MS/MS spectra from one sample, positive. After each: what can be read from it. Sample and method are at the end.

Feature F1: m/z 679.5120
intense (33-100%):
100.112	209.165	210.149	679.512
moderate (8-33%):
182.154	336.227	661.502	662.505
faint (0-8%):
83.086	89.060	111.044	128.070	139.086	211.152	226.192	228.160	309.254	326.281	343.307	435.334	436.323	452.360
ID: [M+H]+ of C36H66N6O6; a weak lead is O=C1CCCCC(=O)NCCCCCCNC(=O)CCCCC(=O)NCCCCCCNC(=O)CCCCC(=O)NCCCCCCN1 or something close to it. RT = 5.4 min.
Peak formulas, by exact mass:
  m/z 83.086 C6H11+
  m/z 100.112 C6H14N+
  m/z 111.044 C6H7O2+
  m/z 128.070 C6H10NO2+
  m/z 139.086 C7H11N2O+
  m/z 182.154 C11H20NO+
  m/z 209.165 C12H21N2O+
  m/z 210.149 C12H20NO2+
  m/z 226.192 C12H24N3O+
  m/z 228.160 C12H22NO3+
  m/z 309.254 C18H33N2O2+
  m/z 326.281 C18H36N3O2+
  m/z 336.227 C18H30N3O3+
  m/z 343.307 C18H39N4O2+
  m/z 435.334 C24H43N4O3+
  m/z 452.360 C24H46N5O3+
  m/z 661.502 C36H65N6O5+ (H2O lost)
  m/z 662.505 C36H66N6O5+•
  m/z 679.512 C36H67N6O6+ precursor
Ranked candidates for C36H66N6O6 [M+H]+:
  O=C1CCCCC(=O)NCCCCCCNC(=O)CCCCC(=O)NCCCCCCNC(=O)CCCCC(=O)NCCCCCCN1 0.35
  none of these 0.65

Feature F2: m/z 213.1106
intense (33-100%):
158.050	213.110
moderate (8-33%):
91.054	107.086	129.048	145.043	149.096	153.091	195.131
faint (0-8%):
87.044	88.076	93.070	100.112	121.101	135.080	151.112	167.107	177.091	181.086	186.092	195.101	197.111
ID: Best ion formula, uncertain: C11H17O4+. This scan alone may not settle the call. Some main peaks are unassigned, so the spectrum may be mixed. RT = 5.4 min

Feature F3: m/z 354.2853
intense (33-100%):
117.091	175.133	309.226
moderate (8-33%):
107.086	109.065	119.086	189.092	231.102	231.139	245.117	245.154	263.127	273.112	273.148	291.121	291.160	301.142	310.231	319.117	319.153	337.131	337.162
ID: Likely formula C17H36O6 ([M+NH4]+, ion C17H40NO6+). This scan alone may not settle the call. RT = 5.5 min.
Peak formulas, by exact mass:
  m/z 107.086 C8H11+
  m/z 109.065 C7H9O+
  m/z 117.091 C6H13O2+
  m/z 119.086 C9H11+
  m/z 175.133 C9H19O3+
  m/z 309.226 C15H33O6+ (C2H7N lost)

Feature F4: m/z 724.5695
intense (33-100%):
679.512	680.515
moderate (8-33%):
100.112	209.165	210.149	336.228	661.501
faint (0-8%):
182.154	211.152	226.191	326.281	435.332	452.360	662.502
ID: Precursor loses C2H7N to 679.512. Low-mass fragments fit 100.112 C6H14N+. RT = 5.4 min

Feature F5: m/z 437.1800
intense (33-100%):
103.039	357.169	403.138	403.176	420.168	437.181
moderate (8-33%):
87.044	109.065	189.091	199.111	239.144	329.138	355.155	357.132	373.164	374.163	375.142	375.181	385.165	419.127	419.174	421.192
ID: Best ion formula, uncertain: C22H29O9+. RT = 5.4 min.
Peak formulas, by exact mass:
  m/z 87.044 C4H7O2+
  m/z 103.039 C4H7O3+
  m/z 109.065 C7H9O+
  m/z 189.091 C12H13O2+
  m/z 199.111 C14H15O+
  m/z 239.144 C17H19O+
  m/z 329.138 C19H21O5+
  m/z 355.155 C21H23O5+ (CH6O4 lost)
  m/z 357.132 C20H21O6+ (C2H8O3 lost)
  m/z 357.169 C21H25O5+ (CH4O4 lost)
  m/z 373.164 C21H25O6+ (CH2O2 + H2O lost)
  m/z 375.142 C20H23O7+ (C2H6O2 lost)
  m/z 375.181 C21H27O6+ (CH2O3 lost)
  m/z 403.138 C21H23O8+ (CH6O lost)
  m/z 437.181 C22H29O9+ precursor

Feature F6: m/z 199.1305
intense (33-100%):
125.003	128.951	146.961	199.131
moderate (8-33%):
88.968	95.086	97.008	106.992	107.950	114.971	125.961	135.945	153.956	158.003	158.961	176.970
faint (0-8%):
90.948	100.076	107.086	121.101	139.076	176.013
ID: Unassigned. RT = 5.5 min

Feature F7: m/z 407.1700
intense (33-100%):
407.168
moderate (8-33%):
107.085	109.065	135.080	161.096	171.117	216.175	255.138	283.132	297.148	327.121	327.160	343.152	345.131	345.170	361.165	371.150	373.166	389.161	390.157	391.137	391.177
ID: Best ion formula, uncertain: C21H27O8+. RT = 5.4 min.
Peak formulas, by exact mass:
  m/z 107.085 C8H11+
  m/z 109.065 C7H9O+
  m/z 135.080 C9H11O+
  m/z 161.096 C11H13O+
  m/z 171.117 C13H15+
  m/z 255.138 C17H19O2+
  m/z 283.132 C18H19O3+
  m/z 297.148 C19H21O3+
  m/z 327.121 C19H19O5+ (C2H8O3 lost)
  m/z 327.160 C20H23O4+ (CH4O4 lost)
  m/z 343.152 C20H23O5+ (CH2O2 + H2O lost)
  m/z 345.131 C19H21O6+ (C2H6O2 lost)
  m/z 345.170 C20H25O5+ (CH2O3 lost)
  m/z 361.165 C20H25O6+ (CH2O2 lost)
  m/z 371.150 C21H23O6+ (2 H2O lost)
  m/z 389.161 C21H25O7+ (H2O lost)
  m/z 391.137 C20H23O8+ (CH4 lost)
  m/z 407.168 C21H27O8+ precursor

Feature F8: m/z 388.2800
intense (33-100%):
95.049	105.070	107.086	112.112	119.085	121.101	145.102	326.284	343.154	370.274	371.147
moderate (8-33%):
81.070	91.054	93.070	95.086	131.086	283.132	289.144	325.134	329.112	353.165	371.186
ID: Low-mass fragments fit 145.102 C11H13+, 131.086 C10H11+, 121.101 C9H13+, 119.085 C9H11+, 112.112 C7H14N+, 107.086 C8H11+, 105.070 C8H9+, 95.086 C7H11+, 93.070 C7H9+, 91.054 C7H7+, 81.070 C6H9+. RT = 5.5 min

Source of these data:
Source given for the study: environmental samples
MS platform: Q Exactive
Preparation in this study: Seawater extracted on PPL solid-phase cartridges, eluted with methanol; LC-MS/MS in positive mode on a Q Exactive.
Extract: PPL solid-phase extraction
Material: seawater dissolved organic matter
Method: positive mode
Project: Marine DOM Hawaii K-Bay Survey
